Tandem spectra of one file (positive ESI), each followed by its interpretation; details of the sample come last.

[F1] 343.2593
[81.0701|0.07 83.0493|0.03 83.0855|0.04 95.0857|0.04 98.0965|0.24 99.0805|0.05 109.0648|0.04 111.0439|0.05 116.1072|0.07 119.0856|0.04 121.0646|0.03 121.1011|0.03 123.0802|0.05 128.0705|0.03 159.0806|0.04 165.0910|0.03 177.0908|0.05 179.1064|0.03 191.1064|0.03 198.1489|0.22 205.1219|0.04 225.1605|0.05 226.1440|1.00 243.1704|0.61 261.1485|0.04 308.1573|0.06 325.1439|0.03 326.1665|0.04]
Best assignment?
Ion formula probably C18H35N2O4+. Confidence 0.85. Retention time: 379 s.
Fragment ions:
81.0701 = C6H9+
98.0965 = C6H12N+
99.0805 = C6H11O+
109.0648 = C7H9O+
111.0439 = C6H7O2+
116.1072 = C6H14NO+
123.0802 = C8H11O+
177.0908 = C11H13O2+ (C7H22N2O2 lost)
198.1489 = C11H20NO2+ (C7H15NO2 lost)
225.1605 = C12H21N2O2+ (C6H14O2 lost)
226.1440 = C12H20NO3+ (C6H15NO lost)
243.1704 = C12H23N2O3+ (C6H12O lost)

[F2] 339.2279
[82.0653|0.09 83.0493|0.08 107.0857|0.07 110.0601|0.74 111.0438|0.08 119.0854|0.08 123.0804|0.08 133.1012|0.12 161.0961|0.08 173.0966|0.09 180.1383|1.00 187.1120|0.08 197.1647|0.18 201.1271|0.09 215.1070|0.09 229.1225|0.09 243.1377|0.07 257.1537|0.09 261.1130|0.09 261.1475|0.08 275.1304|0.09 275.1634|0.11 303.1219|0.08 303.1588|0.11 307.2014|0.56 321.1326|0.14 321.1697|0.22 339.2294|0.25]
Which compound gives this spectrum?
Likely formula C18H30N2O4 ([M+H]+, ion C18H31N2O4+). Confidence 0.83. Retention time: 381 s.
Fragment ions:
82.0653 = C5H8N+
83.0493 = C5H7O+
107.0857 = C8H11+
110.0601 = C6H8NO+
111.0438 = C6H7O2+
119.0854 = C9H11+
123.0804 = C8H11O+
133.1012 = C10H13+
161.0961 = C11H13O+ (C7H18N2O3 lost)
173.0966 = C12H13O+ (C6H18N2O3 lost)
180.1383 = C11H18NO+ (C7H13NO3 lost)
197.1647 = C11H21N2O+ (C7H10O3 lost)
229.1225 = C15H17O2+ (C3H14N2O2 lost)
243.1377 = C16H19O2+ (C2H12N2O2 lost)
257.1537 = C17H21O2+ (CH10N2O2 lost)
275.1634 = C17H23O3+ (CH8N2O lost)
307.2014 = C17H27N2O3+ (CH4O lost)
339.2294 = precursor

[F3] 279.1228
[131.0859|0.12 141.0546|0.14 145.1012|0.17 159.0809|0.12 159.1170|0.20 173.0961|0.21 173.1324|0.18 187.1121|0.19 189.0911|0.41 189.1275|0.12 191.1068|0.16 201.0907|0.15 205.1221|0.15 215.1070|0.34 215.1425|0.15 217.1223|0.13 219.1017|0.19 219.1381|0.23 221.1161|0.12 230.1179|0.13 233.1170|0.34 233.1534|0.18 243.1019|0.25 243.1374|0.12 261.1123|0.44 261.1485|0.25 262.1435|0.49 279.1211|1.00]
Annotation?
Composition C15H19O5+; not identified further. Confidence 1.00. Retention time: 387 s.
Fragment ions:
131.0859 = C10H11+ (C5H8O5 lost)
141.0546 = C7H9O3+ (C8H10O2 lost)
145.1012 = C11H13+ (C4H6O5 lost)
159.0809 = C11H11O+ (C4H8O4 lost)
159.1170 = C12H15+ (C3H4O5 lost)
173.0961 = C12H13O+ (C3H6O4 lost)
173.1324 = C13H17+ (C2H2O5 lost)
187.1121 = C13H15O+ (C2H4O4 lost)
189.0911 = C12H13O2+ (C3H6O3 lost)
189.1275 = C13H17O+ (C2H2O4 lost)
191.1068 = C12H15O2+ (C3H4O3 lost)
201.0907 = C13H13O2+ (C2H6O3 lost)
205.1221 = C13H17O2+ (C2H2O3 lost)
215.1070 = C14H15O2+ (CH2O2 + H2O lost)
217.1223 = C14H17O2+ (CH2O3 lost)
219.1017 = C13H15O3+ (C2H4O2 lost)
233.1170 = C14H17O3+ (CH2O2 lost)
243.1019 = C15H15O3+ (2 H2O lost)
261.1123 = C15H17O4+ (H2O lost)
279.1211 = precursor

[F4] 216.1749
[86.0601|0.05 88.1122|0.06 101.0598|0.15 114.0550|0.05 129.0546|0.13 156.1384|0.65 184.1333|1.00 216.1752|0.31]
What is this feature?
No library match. No formula scored well. Retention time: 395 s.

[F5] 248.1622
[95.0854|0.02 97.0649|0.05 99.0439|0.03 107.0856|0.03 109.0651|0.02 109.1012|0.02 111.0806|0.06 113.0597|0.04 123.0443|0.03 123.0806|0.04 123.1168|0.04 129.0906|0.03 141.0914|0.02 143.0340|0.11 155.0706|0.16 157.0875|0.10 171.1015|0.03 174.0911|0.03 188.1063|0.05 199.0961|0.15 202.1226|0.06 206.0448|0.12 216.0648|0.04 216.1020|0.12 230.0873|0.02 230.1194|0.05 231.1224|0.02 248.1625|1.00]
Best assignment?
Composition C13H23NNaO2+; not identified further. This ion alone may not settle the call. Retention time: 397 s.

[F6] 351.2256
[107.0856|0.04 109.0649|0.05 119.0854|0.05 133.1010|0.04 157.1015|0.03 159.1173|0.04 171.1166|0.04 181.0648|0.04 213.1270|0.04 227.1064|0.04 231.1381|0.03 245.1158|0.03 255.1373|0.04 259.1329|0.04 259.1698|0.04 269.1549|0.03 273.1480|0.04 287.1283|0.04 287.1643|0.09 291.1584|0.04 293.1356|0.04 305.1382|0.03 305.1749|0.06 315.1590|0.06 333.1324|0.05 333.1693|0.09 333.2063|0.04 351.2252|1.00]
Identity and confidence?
Composition C17H32N2NaO4+; not identified further. This ion alone may not settle the call. Retention time: 405 s.

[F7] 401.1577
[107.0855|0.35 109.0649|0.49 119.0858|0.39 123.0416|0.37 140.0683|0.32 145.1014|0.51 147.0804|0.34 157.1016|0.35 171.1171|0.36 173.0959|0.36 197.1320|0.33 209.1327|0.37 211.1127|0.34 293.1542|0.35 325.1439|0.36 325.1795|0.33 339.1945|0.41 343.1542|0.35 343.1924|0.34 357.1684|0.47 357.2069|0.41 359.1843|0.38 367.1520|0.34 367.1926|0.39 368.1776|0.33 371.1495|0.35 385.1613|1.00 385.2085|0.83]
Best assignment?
Ion formula probably C20H26NaO7+. Confidence 0.57. Retention time: 424 s.
Fragment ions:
107.0855 = C8H11+
109.0649 = C7H9O+
119.0858 = C9H11+
123.0416 = C5H8NaO2+
145.1014 = C11H13+
147.0804 = C10H11O+
157.1016 = C12H13+
171.1171 = C13H15+
173.0959 = C12H13O+
197.1320 = C15H17+
209.1327 = C16H17+ (C4H9NaO7 lost)
211.1127 = C15H15O+ (C5H11NaO6 lost)
325.1439 = C20H21O4+ (H5NaO3 lost)
343.1542 = C20H23O5+ (H3NaO2 lost)
357.1684 = C19H26NaO5+ (CO2 lost)

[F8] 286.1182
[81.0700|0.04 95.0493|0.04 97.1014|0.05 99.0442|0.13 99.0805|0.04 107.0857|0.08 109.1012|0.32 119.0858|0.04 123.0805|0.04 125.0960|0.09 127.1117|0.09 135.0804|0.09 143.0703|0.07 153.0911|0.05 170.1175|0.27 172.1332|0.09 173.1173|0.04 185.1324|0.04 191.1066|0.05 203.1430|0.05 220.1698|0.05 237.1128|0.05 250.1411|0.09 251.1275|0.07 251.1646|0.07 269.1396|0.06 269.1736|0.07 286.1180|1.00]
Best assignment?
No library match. No formula scored well. Precursor loses HCl to 250.1411. By mass alone: 170.1175 C9H16NO2+, 153.0911 C9H13O2+, 143.0703 C7H11O3+, 135.0804 C9H11O+, 127.1117 C8H15O+, 125.0960 C8H13O+, 123.0805 C8H11O+, 119.0858 C9H11+, 109.1012 C8H13+, 107.0857 C8H11+, 99.0805 C6H11O+, 99.0442 C5H7O2+, 97.1014 C7H13+, 95.0493 C6H7O+, 81.0700 C6H9+. Retention time: 425 s.

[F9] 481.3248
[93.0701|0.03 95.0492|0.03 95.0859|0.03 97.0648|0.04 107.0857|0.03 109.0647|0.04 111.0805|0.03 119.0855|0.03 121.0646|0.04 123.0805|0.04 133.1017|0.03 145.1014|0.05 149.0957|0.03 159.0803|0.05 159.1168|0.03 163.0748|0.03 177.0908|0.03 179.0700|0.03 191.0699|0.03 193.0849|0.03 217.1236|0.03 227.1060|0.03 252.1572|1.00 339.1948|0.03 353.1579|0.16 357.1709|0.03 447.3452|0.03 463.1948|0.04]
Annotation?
Likely formula C12H23NO3 ([2M+Na]+, ion C24H46N2NaO6+). This ion alone may not settle the call. Confidence 0.70. Retention time: 429 s.
Fragment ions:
145.1014 = C11H13+
159.0803 = C11H11O+
252.1572 = C12H23NNaO3+

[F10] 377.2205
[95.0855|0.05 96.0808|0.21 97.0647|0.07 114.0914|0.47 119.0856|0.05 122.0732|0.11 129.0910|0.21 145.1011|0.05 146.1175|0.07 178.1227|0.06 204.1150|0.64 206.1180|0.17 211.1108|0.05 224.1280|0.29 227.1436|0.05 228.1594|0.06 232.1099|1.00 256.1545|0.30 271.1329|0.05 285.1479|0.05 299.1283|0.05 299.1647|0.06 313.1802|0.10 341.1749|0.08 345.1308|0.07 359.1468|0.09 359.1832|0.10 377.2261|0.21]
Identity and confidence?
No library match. Ranked ion formulas (unconfirmed): C17H34N2O5P+, score 0.16. By mass alone: 146.1175 C7H16NO2+, 145.1011 C11H13+, 129.0910 C7H13O2+, 114.0914 C6H12NO+, 97.0647 C6H9O+, 96.0808 C6H10N+. Retention time: 436 s.

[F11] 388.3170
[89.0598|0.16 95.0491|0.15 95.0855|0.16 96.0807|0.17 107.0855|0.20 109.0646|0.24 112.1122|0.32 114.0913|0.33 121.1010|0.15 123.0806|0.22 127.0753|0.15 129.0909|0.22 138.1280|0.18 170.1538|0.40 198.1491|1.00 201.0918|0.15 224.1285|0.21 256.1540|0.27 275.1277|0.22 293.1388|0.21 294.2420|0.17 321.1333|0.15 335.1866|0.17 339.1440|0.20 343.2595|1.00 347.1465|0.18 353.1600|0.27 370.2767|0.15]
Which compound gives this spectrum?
Ion formula probably C20H42N3O4+. The call may need more than this one scan. Confidence 0.55. Retention time: 438 s.
Fragment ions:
95.0491 = C6H7O+
95.0855 = C7H11+
96.0807 = C6H10N+
107.0855 = C8H11+
109.0646 = C7H9O+
112.1122 = C7H14N+
114.0913 = C6H12NO+
121.1010 = C9H13+
123.0806 = C8H11O+
127.0753 = C7H11O2+
129.0909 = C7H13O2+
138.1280 = C9H16N+
170.1538 = C10H20NO+
198.1491 = C11H20NO2+ (C9H22N2O2 lost)
201.0918 = C13H13O2+ (C7H29N3O2 lost)
294.2420 = C18H32NO2+ (C2H10N2O2 lost)
343.2595 = C18H35N2O4+ (C2H7N lost)

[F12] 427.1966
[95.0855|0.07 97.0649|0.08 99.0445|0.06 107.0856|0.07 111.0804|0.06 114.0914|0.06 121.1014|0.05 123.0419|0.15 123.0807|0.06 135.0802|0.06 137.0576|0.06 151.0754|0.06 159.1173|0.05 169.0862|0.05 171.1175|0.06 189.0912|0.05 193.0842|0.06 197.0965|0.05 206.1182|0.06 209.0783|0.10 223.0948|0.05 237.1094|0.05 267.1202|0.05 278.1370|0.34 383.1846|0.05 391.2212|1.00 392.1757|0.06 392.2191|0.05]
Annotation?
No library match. No formula scored well. By mass alone: 169.0862 C9H13O3+, 159.1173 C12H15+, 151.0754 C9H11O2+, 135.0802 C9H11O+, 123.0807 C8H11O+, 121.1014 C9H13+, 114.0914 C6H12NO+, 111.0804 C7H11O+, 107.0856 C8H11+, 99.0445 C5H7O2+, 97.0649 C6H9O+, 95.0855 C7H11+. Retention time: 454 s.

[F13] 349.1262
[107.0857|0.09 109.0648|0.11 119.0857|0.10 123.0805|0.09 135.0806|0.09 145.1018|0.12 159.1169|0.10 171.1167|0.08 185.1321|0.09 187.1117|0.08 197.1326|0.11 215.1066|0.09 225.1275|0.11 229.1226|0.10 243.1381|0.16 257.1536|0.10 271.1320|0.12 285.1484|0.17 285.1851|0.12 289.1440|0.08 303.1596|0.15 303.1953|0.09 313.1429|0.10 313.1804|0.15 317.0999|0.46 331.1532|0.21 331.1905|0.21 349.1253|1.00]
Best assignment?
Likely calcium adduct ion: CaC16H25N2O2S+. Confidence 0.50. Retention time: 455 s.

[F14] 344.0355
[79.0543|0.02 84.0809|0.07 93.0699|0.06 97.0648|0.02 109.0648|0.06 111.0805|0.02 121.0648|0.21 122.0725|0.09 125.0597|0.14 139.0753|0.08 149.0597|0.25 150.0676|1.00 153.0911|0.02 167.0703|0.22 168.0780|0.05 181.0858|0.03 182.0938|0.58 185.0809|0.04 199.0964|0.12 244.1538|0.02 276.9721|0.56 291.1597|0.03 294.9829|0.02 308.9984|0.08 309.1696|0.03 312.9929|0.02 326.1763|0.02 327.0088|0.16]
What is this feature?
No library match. Ranked ion formulas (unconfirmed): C14H15ClNO5S+, score 0.40. Precursor loses NH3 to 327.0088. By mass alone: 139.0753 C8H11O2+, 125.0597 C7H9O2+, 121.0648 C8H9O+, 109.0648 C7H9O+, 93.0699 C7H9+, 84.0809 C5H10N+. Retention time: 459 s.

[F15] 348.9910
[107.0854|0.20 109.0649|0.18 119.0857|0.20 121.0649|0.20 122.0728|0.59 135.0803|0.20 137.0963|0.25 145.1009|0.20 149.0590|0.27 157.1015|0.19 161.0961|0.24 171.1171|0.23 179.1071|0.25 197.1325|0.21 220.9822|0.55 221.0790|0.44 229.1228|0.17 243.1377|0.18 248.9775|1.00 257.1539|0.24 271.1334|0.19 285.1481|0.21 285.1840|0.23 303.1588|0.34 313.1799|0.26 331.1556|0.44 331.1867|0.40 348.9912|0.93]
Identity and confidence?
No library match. No formula scored well. By mass alone: 145.1009 C11H13+, 137.0963 C9H13O+, 135.0803 C9H11O+, 121.0649 C8H9O+, 119.0857 C9H11+, 109.0649 C7H9O+, 107.0854 C8H11+. Retention time: 459 s.

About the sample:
Source given for the study: environmental samples
MS platform: Q Exactive
Setting: dark incubation experiment
Material: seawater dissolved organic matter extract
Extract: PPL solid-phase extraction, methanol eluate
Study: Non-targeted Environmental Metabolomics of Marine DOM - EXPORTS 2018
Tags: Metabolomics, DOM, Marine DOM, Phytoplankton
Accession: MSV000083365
